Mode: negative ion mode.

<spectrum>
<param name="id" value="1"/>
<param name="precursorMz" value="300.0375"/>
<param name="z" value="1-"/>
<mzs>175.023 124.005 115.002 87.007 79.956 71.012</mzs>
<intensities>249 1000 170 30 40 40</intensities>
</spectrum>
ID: Tentative formulas, best first: C10H11N3O6P- (92% of fragment height). Losses from the precursor: C6H8O6 to 124.005. Elutes at 7.6 min. Collision energy 35.

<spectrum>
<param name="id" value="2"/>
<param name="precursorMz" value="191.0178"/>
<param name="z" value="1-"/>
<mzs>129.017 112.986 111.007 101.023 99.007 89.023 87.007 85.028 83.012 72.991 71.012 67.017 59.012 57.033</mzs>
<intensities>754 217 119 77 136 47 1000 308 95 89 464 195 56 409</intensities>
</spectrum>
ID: Composition C6H7O7-; not identified further. Much of the strong signal is not assigned to this ion. Elutes at 6.5 min. Collision energy 35.

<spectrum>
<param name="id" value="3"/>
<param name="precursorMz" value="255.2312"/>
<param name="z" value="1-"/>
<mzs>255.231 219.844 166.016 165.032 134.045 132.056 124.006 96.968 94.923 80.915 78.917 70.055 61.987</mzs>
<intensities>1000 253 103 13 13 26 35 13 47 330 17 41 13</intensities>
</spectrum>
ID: Ion C16H31O2-, likely [M-H]- of C16H32O2; structure open. Elutes at 6.6 min. Collision energy 35.

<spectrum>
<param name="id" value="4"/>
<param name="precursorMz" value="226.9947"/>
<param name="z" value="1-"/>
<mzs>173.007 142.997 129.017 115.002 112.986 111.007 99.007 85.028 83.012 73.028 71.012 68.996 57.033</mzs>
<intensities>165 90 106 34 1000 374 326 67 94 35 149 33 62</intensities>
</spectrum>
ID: Best ion formula, uncertain: C6H8ClO7-. Another ion of the same compound would help confirm this. Much of the strong signal is not assigned to this ion. Elutes at 6.9 min. Collision energy 35.

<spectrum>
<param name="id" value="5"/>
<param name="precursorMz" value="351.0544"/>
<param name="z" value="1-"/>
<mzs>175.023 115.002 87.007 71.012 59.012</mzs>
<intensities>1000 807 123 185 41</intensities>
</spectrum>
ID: Composition C12H15O12-; not identified further. Much of the strong signal is not assigned to this ion. Elutes at 7.3 min. Collision energy 35.

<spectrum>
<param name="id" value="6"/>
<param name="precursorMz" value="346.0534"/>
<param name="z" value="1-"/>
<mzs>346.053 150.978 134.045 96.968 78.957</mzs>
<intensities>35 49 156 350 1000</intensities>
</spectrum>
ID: Best ion formula, uncertain: C10H13N5O7P-. This scan alone may not settle the call. Much of the strong signal is not assigned to this ion. Elutes at 7.1 min. Collision energy 35.

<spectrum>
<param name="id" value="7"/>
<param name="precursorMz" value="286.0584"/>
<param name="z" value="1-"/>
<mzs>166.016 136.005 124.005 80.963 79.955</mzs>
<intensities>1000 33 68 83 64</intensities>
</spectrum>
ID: Unknown. Elutes at 7.6 min. Collision energy 35.

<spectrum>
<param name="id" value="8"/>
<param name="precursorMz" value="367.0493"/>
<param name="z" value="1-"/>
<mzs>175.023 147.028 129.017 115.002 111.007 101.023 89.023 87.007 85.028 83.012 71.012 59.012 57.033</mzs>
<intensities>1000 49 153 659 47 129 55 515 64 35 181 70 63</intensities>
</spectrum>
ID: Tentative formulas, best first: C17H11N4O4S- (94% of fragment height). Elutes at 7.4 min. Collision energy 35.

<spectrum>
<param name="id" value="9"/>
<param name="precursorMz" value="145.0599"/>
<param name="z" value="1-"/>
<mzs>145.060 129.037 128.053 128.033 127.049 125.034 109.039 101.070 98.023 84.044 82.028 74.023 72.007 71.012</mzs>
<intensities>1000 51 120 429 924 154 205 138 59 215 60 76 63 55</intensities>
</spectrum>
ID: Losses from the precursor: NH3 to 128.033, H2O to 127.049, 2 H2O to 109.039, CO2 to 101.070. Elutes at 7.2 min. Collision energy 35.

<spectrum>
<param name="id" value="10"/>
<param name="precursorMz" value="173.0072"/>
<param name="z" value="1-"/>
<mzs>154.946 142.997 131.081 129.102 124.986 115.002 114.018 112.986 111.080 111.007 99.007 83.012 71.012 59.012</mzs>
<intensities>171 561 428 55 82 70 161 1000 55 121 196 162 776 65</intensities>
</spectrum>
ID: Composition C6H5O6-; not identified further. This scan alone may not settle the call. Much of the strong signal is not assigned to this ion. Elutes at 6.6 min. Collision energy 35.

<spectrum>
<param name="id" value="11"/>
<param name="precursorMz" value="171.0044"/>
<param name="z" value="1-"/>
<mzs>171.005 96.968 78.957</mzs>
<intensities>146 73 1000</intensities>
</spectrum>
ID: Ion C3H8O6P-, likely [M-H]- of C3H9O6P; structure open. Much of the strong signal is not assigned to this ion. Elutes at 7.1 min. Collision energy 35.

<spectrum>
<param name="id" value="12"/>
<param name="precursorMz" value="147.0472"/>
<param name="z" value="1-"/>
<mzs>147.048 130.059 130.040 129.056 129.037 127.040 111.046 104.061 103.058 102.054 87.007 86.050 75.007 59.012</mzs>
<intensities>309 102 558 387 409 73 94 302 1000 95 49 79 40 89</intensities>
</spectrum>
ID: Losses from the precursor: H2O to 129.037, CO2 to 103.058. The spectrum may be mixed. Elutes at 7.6 min. Collision energy 35.

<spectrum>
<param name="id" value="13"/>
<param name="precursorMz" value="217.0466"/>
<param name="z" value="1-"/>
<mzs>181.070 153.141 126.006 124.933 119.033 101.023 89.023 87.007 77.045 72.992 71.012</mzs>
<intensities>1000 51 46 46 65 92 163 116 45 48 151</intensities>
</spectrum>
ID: Best ion formula, uncertain: C6H14ClO6-. This scan alone may not settle the call. Much of the strong signal is not assigned to this ion. Elutes at 6.8 min. Collision energy 35.

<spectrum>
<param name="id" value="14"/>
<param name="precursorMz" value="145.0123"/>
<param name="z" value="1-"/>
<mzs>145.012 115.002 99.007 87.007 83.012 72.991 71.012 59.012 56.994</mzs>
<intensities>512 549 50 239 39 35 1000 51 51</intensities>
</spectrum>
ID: Losses from the precursor: CH2O to 115.002, C2H2O3 to 71.012. Elutes at 6.6 min. Collision energy 35.

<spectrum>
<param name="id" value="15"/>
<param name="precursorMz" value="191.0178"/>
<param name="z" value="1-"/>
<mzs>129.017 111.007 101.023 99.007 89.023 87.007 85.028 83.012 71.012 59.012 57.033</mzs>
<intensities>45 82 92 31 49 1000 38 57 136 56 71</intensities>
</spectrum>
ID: Ion C6H7O7-, likely [M-H]- of C6H8O7; structure open. Much of the strong signal is not assigned to this ion. Elutes at 7.7 min. Collision energy 35.

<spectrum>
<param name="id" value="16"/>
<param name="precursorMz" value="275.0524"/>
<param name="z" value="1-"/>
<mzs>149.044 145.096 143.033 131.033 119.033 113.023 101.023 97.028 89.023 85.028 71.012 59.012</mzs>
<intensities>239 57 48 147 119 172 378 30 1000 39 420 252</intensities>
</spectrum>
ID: Best ion formula, uncertain: C8H16ClO8-. Much of the strong signal is not assigned to this ion. Elutes at 6.9 min. Collision energy 35.

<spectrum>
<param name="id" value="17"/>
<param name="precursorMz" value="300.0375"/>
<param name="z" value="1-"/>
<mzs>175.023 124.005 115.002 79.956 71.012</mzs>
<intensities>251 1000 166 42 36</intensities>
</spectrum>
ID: Tentative formulas, best first: C11H11ClN3O5- (92% of fragment height). Losses from the precursor: C6H8O6 to 124.005. Elutes at 7.2 min. Collision energy 35.

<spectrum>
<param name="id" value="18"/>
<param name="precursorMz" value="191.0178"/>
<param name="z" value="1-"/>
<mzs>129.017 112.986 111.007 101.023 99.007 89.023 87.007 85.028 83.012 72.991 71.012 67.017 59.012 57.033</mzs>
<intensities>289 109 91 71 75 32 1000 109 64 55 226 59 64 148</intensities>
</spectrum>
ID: Composition C6H7O7-; not identified further. Much of the strong signal is not assigned to this ion. Elutes at 6.9 min. Collision energy 35.

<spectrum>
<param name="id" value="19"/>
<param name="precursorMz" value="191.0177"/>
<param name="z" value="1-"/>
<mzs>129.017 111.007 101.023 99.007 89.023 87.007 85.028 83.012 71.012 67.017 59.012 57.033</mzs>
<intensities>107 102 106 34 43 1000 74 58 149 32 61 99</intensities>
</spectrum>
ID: Ion C6H7O7-, likely [M-H]- of C6H8O7; structure open. Much of the strong signal is not assigned to this ion. Elutes at 7.3 min. Collision energy 35.

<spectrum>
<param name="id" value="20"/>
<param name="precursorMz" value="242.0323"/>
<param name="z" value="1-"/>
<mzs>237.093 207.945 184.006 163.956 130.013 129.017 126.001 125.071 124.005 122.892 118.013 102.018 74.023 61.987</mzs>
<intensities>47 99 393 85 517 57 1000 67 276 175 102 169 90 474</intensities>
<ion>"" "" "" "" "" "" "C5H4NOS-" "" "" "" "" "" "" ""</ion>
</spectrum>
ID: Best ion formula, uncertain: C6H12NO7S-. This scan alone may not settle the call. Confidence 0.72. Elutes at 6.8 min. Collision energy 35.

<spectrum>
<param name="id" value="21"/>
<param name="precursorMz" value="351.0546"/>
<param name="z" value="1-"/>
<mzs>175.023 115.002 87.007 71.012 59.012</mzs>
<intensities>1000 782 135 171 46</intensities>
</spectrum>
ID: Composition C12H15O12-; not identified further. Much of the strong signal is not assigned to this ion. Elutes at 7.7 min. Collision energy 35.

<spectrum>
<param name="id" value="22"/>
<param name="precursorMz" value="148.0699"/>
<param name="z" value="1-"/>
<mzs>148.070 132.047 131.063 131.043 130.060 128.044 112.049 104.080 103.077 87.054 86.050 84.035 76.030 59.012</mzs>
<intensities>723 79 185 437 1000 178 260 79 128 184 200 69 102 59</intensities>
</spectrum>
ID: Losses from the precursor: NH3 to 131.043, H2O to 130.060, 2 H2O to 112.049. Elutes at 7.4 min. Collision energy 40.

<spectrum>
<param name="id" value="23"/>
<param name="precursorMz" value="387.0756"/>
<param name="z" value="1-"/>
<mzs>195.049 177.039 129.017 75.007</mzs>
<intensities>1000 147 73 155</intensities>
<ion>"C6H11O7-" "" "" ""</ion>
</spectrum>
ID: Ion C12H19O14-, likely [M-H]- of C12H20O14; structure open. Confidence 0.75. Elutes at 7.0 min. Collision energy 35.
Candidates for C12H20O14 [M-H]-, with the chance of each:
- O=C(OC(C(=O)O)C(O)C(O)C(O)C(=O)O)C(O)C(O)C(O)C(O)CO 0.46
- O=C(O)C(O)C(O)C(O)C(O)C(=O)OC(C(=O)O)C(O)C(O)C(O)CO 0.04
- O=C(O)C(O)C(O)C(O)C(O)COC(=O)C(O)C(O)C(O)C(O)C(=O)O (in silico) 0.03
- not listed 0.47

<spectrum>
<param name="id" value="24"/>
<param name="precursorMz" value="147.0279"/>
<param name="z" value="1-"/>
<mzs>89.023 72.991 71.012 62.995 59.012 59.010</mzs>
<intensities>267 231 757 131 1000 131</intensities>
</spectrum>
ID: Best ion formula, uncertain: C5H7O5-. This scan alone may not settle the call. Much of the strong signal is not assigned to this ion. Elutes at 6.8 min. Collision energy 35.

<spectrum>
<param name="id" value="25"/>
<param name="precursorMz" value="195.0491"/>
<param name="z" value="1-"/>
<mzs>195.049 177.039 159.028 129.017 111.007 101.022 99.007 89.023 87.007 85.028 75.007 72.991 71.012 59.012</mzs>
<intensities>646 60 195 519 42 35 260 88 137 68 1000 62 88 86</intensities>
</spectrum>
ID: Composition C6H11O7-; not identified further. This scan alone may not settle the call. Much of the strong signal is not assigned to this ion. Elutes at 7.5 min. Collision energy 35.

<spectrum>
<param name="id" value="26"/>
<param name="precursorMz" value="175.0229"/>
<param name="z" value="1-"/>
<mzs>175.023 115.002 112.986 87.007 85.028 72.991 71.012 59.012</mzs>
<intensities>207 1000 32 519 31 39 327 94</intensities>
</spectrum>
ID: Best ion formula, uncertain: C6H7O6-. Another ion of the same compound would help confirm this. Much of the strong signal is not assigned to this ion. Elutes at 7.1 min. Collision energy 35.

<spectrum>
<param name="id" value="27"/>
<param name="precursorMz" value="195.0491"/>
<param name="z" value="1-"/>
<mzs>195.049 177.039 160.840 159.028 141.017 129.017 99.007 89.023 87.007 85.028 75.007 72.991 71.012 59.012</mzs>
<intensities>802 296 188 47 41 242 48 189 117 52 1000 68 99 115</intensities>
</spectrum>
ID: Composition C6H11O7-; not identified further. This scan alone may not settle the call. Much of the strong signal is not assigned to this ion. Elutes at 6.7 min. Collision energy 35.

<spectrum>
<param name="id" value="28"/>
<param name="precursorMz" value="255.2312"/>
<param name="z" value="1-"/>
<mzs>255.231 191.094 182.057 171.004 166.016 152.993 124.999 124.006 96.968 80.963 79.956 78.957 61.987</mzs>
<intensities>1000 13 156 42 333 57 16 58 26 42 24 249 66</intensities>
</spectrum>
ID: Composition C16H31O2-; not identified further. This scan alone may not settle the call. Elutes at 7.0 min. Collision energy 35.

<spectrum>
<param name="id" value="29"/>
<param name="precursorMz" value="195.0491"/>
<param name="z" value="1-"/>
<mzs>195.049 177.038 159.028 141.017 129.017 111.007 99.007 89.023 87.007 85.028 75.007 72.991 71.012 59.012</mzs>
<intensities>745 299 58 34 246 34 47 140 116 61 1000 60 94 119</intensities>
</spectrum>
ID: Best ion formula, uncertain: C6H11O7-. This scan alone may not settle the call. Much of the strong signal is not assigned to this ion. Elutes at 7.1 min. Collision energy 35.

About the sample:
Sample origin: Mus musculus
Instrument: Thermo Q Exactive Orbitrap
Preparation in this study: Tissue homogenized in 80% methanol by bead mill, serum extracted with methanol, dried and reconstituted in 50% acetonitrile; ZIC-pHILIC UHPLC on Q Exactive Orbitrap, polarity switching.
Run details: treatment: 13C-glucose infusion of dam for 3 hours; material: fetal brain; health: diabetic pregnancy (hyperglycemic); genotype: Akita diabetic dam; time: embryonic day 18
Dataset: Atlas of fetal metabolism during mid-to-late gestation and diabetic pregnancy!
